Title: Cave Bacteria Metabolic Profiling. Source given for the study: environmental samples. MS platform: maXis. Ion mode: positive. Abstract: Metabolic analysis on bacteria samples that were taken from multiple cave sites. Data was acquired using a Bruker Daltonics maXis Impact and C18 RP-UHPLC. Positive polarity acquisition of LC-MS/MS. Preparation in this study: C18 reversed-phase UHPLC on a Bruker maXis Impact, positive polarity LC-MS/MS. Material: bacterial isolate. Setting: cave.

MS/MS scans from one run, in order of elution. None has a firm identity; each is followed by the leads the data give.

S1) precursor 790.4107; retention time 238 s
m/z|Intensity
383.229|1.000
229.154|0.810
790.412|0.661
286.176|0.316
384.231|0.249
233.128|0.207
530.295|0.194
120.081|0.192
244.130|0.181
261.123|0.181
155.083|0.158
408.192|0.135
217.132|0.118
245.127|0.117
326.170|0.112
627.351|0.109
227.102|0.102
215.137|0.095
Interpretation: [M+H]+ of C41H55N7O9; a weak lead is CCC(C)C(NC(=O)C1CCCN1C(=O)CNC(=O)C1CCCN1C(=O)C(Cc1ccccc1)NC(=O)C1CCCN1C(=O)C(N)Cc1ccc(O)cc1)C(=O)O or something close to it. Estimated probability 0.61.
Fragment ions: 790.412: C41H56N7O9+ precursor; 261.123: C14H17N2O3+; 233.128: C13H17N2O2+; 229.154: C11H21N2O3+; 155.083: C7H11N2O2+; 120.081: C8H10N+
Possible structures for C41H55N7O9 [M+H]+ (probability): 61% CCC(C)C(NC(=O)C1CCCN1C(=O)CNC(=O)C1CCCN1C(=O)C(Cc1ccccc1)NC(=O)C1CCCN1C(=O)C(N)Cc1ccc(O)cc1)C(=O)O; 3% CC(C)CC(NC(=O)C1CCCN1C(=O)CNC(=O)C1CCCN1C(=O)C(Cc1ccccc1)NC(=O)C1CCCN1C(=O)C(N)Cc1ccc(O)cc1)C(=O)O (in silico); 36% none of these

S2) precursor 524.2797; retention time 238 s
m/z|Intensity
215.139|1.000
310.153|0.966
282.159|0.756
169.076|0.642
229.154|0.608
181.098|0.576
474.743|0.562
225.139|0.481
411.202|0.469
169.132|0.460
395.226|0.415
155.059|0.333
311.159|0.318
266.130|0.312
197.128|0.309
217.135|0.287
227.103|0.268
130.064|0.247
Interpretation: Formula: undetermined. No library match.

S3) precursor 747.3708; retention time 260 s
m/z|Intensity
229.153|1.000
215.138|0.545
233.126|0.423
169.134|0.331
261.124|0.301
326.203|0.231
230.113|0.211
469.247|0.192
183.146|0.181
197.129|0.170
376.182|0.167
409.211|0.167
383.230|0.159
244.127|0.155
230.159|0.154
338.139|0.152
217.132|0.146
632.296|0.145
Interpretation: C39H51N6O9+; most likely C39H50N6O9 as [M+H]+. No structure assigned. Class: Polypeptides. This scan alone may not settle the call. Estimated probability 0.90.
Fragment ions: 632.296: C35H42N3O8+; 326.203: C11H28N5O6+; 261.124: C14H17N2O3+; 230.113: C9H16N3O4+; 229.153: C11H21N2O3+; 215.138: C10H19N2O3+; 197.129: C10H17N2O2+; 169.134: C9H17N2O+

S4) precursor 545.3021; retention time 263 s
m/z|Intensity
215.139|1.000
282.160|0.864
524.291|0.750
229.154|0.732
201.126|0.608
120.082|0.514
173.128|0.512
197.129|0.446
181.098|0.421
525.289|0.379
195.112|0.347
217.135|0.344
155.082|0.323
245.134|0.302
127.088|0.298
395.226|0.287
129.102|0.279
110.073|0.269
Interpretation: Low-mass fragments fit 127.088 C6H11N2O+. Formula: undetermined. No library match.

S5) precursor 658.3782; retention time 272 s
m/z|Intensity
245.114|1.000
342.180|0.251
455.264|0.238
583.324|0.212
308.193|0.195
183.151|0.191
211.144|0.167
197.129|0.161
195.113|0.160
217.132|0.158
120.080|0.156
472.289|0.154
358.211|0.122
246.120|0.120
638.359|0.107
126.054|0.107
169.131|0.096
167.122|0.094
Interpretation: Formula: undetermined. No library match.

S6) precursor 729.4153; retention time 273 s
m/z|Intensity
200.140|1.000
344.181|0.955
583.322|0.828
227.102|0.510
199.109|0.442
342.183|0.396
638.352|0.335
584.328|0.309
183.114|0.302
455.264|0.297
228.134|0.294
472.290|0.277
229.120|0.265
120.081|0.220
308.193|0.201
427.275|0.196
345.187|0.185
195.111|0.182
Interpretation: Precursor loses C3H9NO2 to 638.352. Formula: undetermined. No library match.

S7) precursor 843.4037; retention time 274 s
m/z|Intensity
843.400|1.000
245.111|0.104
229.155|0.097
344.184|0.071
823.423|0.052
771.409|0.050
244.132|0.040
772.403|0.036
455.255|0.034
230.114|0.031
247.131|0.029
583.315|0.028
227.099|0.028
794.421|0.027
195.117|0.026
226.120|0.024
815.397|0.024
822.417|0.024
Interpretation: Tentative composition C41H56N8NaO10+. This ion alone may not settle the call. Estimated probability 0.72.
Fragment ions: 843.400: C41H56N8NaO10+ precursor; 195.117: C15H15+

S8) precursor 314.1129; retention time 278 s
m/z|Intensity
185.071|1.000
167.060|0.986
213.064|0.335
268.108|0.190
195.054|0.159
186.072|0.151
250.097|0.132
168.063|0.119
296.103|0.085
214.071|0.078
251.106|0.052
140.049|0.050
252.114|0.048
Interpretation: [M+H]+ of C16H15N3O4; best candidate, uncertain: CC(O)C(NC(=O)c1cc2c(cn1)[nH]c1ccccc12)C(=O)O. Estimated probability 0.60.
Fragment ions: 296.103: C16H14N3O3+ loss of H2O; 268.108: C15H14N3O2+ loss of CH2O2; 252.114: C15H14N3O+ loss of CH2O3; 250.097: C15H12N3O+ loss of CH2O2 + H2O; 213.064: C12H9N2O2+; 195.054: C12H7N2O+; 185.071: C11H9N2O+; 167.060: C11H7N2+; 140.049: C10H6N+
Possible structures for C16H15N3O4 [M+H]+ (probability): 60% CC(O)C(NC(=O)c1cc2c(cn1)[nH]c1ccccc12)C(=O)O; 4% CC(O)C(NC(=O)c1nccc2c1[nH]c1ccccc12)C(=O)O (in silico); 36% none of these

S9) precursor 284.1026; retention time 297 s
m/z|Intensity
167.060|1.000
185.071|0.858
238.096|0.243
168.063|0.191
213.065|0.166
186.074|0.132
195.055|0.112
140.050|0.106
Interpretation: [M+H]+ of C15H13N3O3; best candidate, uncertain: 2-(9H-pyrido[3,4-b]indole-3-carbonylamino)propanoic acid, CC(NC(=O)c1cc2c(cn1)[nH]c1ccccc12)C(=O)O. Class: Indoles and derivatives. Estimated probability 0.51.
Fragment ions: 238.096: C14H12N3O+ loss of CH2O2; 213.065: C12H9N2O2+ loss of C3H5NO; 195.055: C12H7N2O+ loss of C3H7NO2; 185.071: C11H9N2O+ loss of C4H5NO2; 167.060: C11H7N2+; 140.050: C10H6N+
Possible structures for C15H13N3O3 [M+H]+ (probability): 51% 2-(9H-pyrido[3,4-b]indole-3-carbonylamino)propanoic acid, CC(NC(=O)c1cc2c(cn1)[nH]c1ccccc12)C(=O)O; 8% CC(NC(=O)c1nccc2c1[nH]c1ccccc12)C(=O)O (in silico); 41% none of these

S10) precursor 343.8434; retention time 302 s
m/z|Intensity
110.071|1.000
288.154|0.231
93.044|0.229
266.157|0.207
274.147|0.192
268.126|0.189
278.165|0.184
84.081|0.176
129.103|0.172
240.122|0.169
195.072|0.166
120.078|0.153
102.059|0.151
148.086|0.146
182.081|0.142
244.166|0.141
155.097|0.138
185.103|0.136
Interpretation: Low-mass fragments fit 84.081 C5H10N+. Often a marker: 84.081 (lysine or pipecolate immonium); isomers are possible. Formula: undetermined. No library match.

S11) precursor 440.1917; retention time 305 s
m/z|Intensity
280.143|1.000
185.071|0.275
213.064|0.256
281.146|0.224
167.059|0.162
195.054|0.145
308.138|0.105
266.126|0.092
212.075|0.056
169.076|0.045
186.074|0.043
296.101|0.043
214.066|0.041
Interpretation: C22H26N5O5+; most likely C22H25N5O5 as [M+H]+. No structure assigned. Estimated probability 0.78.
Fragment ions: 266.126: C11H16N5O3+; 212.075: C7H10N5O3+; 185.071: C11H9N2O+; 169.076: C11H9N2+; 167.059: C11H7N2+
Possible structures for C22H25N5O5 [M+H]+ (probability): 18% CC(C)CC(NC(=O)c1cc2c(cn1)[nH]c1ccccc12)C(=O)NC(CC(N)=O)C(=O)O (in silico); 82% none of these

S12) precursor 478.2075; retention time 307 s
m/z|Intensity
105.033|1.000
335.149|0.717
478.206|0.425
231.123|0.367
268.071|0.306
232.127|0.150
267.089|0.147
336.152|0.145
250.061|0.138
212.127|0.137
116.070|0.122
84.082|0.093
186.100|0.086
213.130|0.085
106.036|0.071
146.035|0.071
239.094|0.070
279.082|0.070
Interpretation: Ranked ion formulas (unconfirmed): C25H33KN3O4+ (score 0.63, explains 100%). The first would be C25H33N3O4 as [M+K]+. Assuming C25H33KN3O4+: fragment formulas: 279.082 C16H16KO2+, 267.089 C14H16KN2O+, 239.094 C13H16KN2+, 213.130 C15H17O+, 212.127 C11H18NO3+, 186.100 C6H17KN3O+, 116.070 C5H10NO2+, 105.033 C7H5O+, 84.082 C5H10N+. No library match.

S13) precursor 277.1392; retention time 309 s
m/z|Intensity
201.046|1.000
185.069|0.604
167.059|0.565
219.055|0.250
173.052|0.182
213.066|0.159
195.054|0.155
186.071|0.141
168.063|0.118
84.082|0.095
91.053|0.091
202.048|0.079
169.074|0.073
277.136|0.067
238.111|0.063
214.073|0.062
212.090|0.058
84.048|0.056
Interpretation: Tentative composition C14H22NaO4+. This ion alone may not settle the call. Some main peaks are unassigned, so the spectrum may be mixed.

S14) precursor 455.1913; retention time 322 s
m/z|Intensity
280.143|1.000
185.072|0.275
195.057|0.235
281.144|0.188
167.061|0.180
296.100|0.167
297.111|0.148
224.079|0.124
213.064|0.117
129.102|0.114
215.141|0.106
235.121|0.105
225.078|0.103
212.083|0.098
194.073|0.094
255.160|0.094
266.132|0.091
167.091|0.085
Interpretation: Ranked ion formulas (unconfirmed): C23H27N4O6+ (score 0.12, explains 96%). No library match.

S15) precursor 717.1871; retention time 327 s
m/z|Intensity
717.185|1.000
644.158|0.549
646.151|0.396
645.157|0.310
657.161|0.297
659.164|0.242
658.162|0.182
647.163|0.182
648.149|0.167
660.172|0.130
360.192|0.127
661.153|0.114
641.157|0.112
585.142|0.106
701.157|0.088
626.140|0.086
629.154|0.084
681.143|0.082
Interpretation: Precursor loses C2H4O2 to 657.161, C5H8O4 to 585.142. Formula: undetermined. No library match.
